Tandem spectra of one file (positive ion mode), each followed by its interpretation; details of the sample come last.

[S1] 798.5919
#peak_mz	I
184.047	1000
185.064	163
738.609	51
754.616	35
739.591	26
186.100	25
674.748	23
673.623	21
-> Best ion formula, uncertain: C45H83NO8P+. The selected precursor is its M+2 isotope peak. Eluted at 1188 s.

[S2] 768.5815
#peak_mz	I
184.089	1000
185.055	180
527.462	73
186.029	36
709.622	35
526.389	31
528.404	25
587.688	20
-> Best ion formula, uncertain: C44H81NO7P+. The selected precursor is its M+2 isotope peak. Eluted at 1187 s.

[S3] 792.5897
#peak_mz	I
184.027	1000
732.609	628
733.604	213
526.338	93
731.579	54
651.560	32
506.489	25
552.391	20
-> Best ion formula, uncertain: C46H83NO7P+. Eluted at 1194 s.

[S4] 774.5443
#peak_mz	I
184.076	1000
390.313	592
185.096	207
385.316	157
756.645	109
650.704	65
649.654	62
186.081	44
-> Best ion formula, uncertain: C45H77NO7P+. Eluted at 1195 s.

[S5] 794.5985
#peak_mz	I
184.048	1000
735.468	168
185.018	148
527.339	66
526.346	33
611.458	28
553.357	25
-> Best ion formula, uncertain: C46H83NO7P+. The selected precursor is its M+2 isotope peak. Eluted at 1190 s.

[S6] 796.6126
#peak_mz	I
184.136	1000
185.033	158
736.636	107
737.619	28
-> Best ion formula, uncertain: C46H85NO7P+. The selected precursor is its M+2 isotope peak. Eluted at 1203 s.

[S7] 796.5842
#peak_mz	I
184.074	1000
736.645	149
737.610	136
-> Best ion formula, uncertain: C45H83NO8P+. Eluted at 1181 s.

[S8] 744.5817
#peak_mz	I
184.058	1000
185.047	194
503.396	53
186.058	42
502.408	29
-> Best ion formula, uncertain: C42H81NO7P+. The selected precursor is its M+2 isotope peak. Eluted at 1197 s.

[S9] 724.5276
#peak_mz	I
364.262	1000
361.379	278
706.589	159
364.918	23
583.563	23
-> Best ion formula, uncertain: C41H75NO7P+. Eluted at 1212 s.

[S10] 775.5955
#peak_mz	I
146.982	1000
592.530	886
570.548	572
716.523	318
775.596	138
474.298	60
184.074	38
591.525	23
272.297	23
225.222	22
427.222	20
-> Losses from the precursor: C3H9N to 716.523. Best ion formula, uncertain: C42H84N2O8P+. This scan alone may not settle the call. Eluted at 1164 s.

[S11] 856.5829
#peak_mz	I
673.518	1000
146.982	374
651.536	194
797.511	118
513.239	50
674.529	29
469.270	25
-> Losses from the precursor: C3H9N to 797.511. Assigned ions: 797.511 C45H75NaO8P+, 651.536 C43H71O4+, 513.239 C27H39NaO6P+, 146.982 C2H5NaO4P+. Tentatively the lipid PC 40:6 (C48H84NO8P, [M+Na]+). Eluted at 1214 s.

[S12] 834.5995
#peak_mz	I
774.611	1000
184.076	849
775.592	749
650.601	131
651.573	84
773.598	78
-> Best ion formula, uncertain: C48H85NO8P+. Eluted at 1199 s.

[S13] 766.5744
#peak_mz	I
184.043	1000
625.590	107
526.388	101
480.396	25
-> Best ion formula, uncertain: C44H81NO7P+. Eluted at 1185 s.

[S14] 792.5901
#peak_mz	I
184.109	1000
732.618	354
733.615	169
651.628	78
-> Best ion formula, uncertain: C46H83NO7P+. This scan alone may not settle the call. Eluted at 1168 s.

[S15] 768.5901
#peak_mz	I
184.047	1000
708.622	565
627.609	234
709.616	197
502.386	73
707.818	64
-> Best ion formula, uncertain: C44H83NO7P+. This scan alone may not settle the call. Eluted at 1214 s.

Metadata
Instrument: LTQ Velos ETD
Study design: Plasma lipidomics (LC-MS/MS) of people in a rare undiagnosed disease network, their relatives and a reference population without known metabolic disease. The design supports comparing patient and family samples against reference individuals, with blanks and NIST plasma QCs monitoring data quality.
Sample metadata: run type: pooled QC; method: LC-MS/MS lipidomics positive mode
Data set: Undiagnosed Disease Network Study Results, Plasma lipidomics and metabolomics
